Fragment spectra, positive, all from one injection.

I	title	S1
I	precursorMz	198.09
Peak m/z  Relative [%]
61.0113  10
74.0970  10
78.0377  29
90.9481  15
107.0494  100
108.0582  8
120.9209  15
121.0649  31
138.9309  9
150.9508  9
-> Fragments with one fitting formula: 121.0649 C8H9O+, 107.0494 C7H7O+, 74.0970 C4H12N+. It comes off at 59 s.

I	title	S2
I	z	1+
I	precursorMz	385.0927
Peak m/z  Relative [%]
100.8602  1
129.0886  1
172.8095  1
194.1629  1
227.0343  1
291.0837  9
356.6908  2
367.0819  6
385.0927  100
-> No annotation. It comes off at 77 s.

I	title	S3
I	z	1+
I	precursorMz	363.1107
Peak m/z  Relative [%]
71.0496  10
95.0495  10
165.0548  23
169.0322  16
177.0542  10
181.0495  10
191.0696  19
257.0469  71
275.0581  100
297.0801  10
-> Fragments with one fitting formula: 95.0495 C6H7O+, 71.0496 C4H7O+. It comes off at 77 s.

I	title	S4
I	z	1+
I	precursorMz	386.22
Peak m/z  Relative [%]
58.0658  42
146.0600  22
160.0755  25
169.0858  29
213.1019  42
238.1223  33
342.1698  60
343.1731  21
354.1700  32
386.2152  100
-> Reads as calcium adduct ion (CaC16H37NO5Na+). It comes off at 80 s.

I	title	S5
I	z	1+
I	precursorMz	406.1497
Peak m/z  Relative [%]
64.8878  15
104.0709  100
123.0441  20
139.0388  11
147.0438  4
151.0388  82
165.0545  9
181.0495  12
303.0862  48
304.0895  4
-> Fragments with one fitting formula: 123.0441 C7H7O2+, 104.0709 C4H10NO2+. It comes off at 81 s.

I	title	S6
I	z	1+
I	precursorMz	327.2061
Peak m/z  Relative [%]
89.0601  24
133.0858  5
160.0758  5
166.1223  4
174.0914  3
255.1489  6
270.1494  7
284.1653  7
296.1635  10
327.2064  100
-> Fragments with one fitting formula: 89.0601 C4H9O2+. It comes off at 82 s.

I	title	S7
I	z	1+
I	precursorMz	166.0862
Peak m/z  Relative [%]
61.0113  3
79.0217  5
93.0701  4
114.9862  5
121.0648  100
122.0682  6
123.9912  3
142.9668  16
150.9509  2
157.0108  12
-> Fragments with one fitting formula: 121.0648 C8H9O+. It comes off at 82 s.

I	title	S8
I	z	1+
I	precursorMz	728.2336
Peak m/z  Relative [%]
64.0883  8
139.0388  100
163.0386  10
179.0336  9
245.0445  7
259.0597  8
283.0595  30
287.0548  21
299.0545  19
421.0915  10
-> No annotation. It comes off at 89 s.

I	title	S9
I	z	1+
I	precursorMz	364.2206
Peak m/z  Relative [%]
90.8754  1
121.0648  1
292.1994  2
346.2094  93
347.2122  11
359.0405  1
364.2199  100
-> Not annotated. It comes off at 90 s.

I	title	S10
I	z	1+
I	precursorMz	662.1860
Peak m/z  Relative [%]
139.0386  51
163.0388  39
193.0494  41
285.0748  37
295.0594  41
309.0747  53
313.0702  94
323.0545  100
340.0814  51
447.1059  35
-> Not annotated. It comes off at 91 s.

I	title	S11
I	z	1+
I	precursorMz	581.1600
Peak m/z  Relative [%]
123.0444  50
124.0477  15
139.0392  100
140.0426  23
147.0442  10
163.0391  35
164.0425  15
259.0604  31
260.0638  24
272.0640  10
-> Fragments with one fitting formula: 139.0392 C7H7O3+, 123.0444 C7H7O2+. It comes off at 94 s.

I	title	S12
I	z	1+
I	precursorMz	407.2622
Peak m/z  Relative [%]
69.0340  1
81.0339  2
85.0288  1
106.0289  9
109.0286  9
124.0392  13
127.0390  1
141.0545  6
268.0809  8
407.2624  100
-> Fragments with one fitting formula: 127.0390 C6H7O3+, 109.0286 C6H5O2+, 85.0288 C4H5O2+, 81.0339 C5H5O+, 69.0340 C4H5O+. It comes off at 94 s.

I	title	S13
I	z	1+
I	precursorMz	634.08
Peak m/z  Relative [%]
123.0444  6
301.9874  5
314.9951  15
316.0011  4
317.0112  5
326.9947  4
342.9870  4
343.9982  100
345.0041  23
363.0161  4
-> Fragments with one fitting formula: 123.0444 C7H7O2+. It comes off at 95 s.

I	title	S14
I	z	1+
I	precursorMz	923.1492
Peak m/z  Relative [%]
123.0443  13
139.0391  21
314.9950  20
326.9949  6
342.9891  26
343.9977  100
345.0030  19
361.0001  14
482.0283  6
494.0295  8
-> Fragments with one fitting formula: 139.0391 C7H7O3+, 123.0443 C7H7O2+. It comes off at 95 s.

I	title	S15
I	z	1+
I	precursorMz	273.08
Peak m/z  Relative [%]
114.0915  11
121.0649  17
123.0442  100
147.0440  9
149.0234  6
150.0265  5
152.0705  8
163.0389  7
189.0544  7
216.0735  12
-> Fragments with one fitting formula: 123.0442 C7H7O2+, 121.0649 C8H9O+. It comes off at 97 s.

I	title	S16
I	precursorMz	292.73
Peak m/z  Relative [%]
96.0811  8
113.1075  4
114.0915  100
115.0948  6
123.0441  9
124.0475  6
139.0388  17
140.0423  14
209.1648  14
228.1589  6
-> No annotation. It comes off at 100 s.

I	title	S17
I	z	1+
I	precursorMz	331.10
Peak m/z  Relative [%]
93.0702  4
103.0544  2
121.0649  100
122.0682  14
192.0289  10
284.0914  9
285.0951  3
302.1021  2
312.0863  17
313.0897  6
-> C17H16NO6+; most likely C17H15NO6 as [M+H]+. No structure assigned. What was isolated is the M+1 isotope of that ion. It comes off at 100 s.

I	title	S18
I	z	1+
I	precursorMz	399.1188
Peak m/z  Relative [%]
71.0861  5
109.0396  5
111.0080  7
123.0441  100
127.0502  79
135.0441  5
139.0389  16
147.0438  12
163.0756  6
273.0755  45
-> Fragments with one fitting formula: 127.0502 C5H7N2O2+, 123.0441 C7H7O2+, 111.0080 C5H3O3+, 109.0396 C5H5N2O+, 71.0861 C5H11+. It comes off at 101 s.

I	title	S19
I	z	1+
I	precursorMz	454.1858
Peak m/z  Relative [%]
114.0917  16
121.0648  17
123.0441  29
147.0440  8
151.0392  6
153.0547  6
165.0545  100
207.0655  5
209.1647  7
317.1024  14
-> Fragments with one fitting formula: 153.0547 C8H9O3+, 123.0441 C7H7O2+, 121.0648 C8H9O+, 114.0917 C6H12NO+. It comes off at 103 s.

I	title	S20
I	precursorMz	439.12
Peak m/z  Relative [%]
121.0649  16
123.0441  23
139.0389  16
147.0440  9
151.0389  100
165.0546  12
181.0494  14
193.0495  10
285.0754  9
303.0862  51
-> Fragments with one fitting formula: 123.0441 C7H7O2+, 121.0649 C8H9O+. It comes off at 104 s.

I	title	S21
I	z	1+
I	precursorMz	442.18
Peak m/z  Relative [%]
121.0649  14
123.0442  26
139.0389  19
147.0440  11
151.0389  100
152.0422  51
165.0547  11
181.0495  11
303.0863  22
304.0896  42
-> Fragments with one fitting formula: 123.0442 C7H7O2+, 121.0649 C8H9O+. It comes off at 104 s.

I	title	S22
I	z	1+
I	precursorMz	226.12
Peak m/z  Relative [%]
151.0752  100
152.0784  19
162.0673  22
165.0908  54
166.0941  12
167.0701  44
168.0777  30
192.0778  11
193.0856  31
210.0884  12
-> Not annotated. It comes off at 106 s.

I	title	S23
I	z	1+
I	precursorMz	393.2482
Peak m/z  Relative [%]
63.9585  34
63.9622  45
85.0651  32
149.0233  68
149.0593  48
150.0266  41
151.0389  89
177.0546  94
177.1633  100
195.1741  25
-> Fragments with one fitting formula: 85.0651 C5H9O+. It comes off at 106 s.

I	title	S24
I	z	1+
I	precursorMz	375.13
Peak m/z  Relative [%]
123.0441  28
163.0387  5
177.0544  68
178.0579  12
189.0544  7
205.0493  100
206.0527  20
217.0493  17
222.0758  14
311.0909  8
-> Fragments with one fitting formula: 123.0441 C7H7O2+. It comes off at 107 s.

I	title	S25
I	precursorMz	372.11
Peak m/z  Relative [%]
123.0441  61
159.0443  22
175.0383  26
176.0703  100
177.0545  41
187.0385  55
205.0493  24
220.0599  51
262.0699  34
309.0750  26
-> Fragments with one fitting formula: 123.0441 C7H7O2+. It comes off at 108 s.

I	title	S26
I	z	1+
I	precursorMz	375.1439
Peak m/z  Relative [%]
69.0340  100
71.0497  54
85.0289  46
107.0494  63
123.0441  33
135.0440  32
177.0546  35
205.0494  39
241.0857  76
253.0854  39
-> Fragments with one fitting formula: 123.0441 C7H7O2+, 107.0494 C7H7O+, 85.0289 C4H5O2+, 71.0497 C4H7O+, 69.0340 C4H5O+. It comes off at 114 s.

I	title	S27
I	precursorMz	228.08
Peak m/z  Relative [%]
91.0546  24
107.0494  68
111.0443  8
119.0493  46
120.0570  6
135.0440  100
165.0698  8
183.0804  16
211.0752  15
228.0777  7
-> Fragments with one fitting formula: 111.0443 C6H7O2+, 107.0494 C7H7O+, 91.0546 C7H7+. It comes off at 117 s.

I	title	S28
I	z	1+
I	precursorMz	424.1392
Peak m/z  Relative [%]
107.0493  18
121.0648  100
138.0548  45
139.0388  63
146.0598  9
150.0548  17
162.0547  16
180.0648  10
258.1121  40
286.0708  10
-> Fragments with one fitting formula: 121.0648 C8H9O+, 107.0493 C7H7O+. It comes off at 119 s.

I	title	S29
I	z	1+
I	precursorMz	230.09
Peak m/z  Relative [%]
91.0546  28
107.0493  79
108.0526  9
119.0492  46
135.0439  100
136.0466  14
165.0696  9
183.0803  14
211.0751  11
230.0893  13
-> [M+H]+ of C14H12O3; best candidate, uncertain: O=C1C=C(C=Cc2ccc(O)cc2)C=C(O)C1. Likely class: Stilbenes. What was isolated is the M+1 isotope of that ion. It comes off at 120 s.

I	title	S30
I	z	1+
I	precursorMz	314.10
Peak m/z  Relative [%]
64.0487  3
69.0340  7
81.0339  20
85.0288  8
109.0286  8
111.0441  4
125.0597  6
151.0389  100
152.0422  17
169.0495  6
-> Fragments with one fitting formula: 125.0597 C7H9O2+, 109.0286 C6H5O2+, 85.0288 C4H5O2+, 81.0339 C5H5O+, 69.0340 C4H5O+. It comes off at 124 s.

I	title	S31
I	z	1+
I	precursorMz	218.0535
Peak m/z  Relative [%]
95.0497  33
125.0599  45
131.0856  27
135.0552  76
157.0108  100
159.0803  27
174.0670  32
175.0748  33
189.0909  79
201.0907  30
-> Fragments with one fitting formula: 125.0599 C7H9O2+, 95.0497 C6H7O+. It comes off at 125 s.

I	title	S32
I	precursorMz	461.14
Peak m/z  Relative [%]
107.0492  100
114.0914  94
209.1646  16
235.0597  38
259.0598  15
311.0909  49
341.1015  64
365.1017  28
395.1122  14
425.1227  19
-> Reads as metal adduct ion. It comes off at 126 s.

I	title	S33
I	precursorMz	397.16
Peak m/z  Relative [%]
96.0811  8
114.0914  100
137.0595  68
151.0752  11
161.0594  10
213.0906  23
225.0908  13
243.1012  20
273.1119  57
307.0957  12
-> Fragments with one fitting formula: 114.0914 C6H12NO+, 96.0811 C6H10N+. It comes off at 132 s.

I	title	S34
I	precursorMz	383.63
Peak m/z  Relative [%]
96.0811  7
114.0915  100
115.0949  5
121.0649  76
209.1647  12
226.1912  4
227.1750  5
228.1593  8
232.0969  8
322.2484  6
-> Fragments with one fitting formula: 121.0649 C8H9O+, 114.0915 C6H12NO+, 96.0811 C6H10N+. It comes off at 135 s.

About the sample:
Organism or sample type: Euphorbiaceae
MS platform: Q-Exactive Plus
Preparation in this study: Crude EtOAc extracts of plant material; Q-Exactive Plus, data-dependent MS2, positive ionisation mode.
Extract: ethyl acetate
Method: Q-Exactive Plus, ddMS2, positive mode
Material: plant crude extract
Setting: New Caledonia
Title: New Caledonian Euphorbiaceae part1
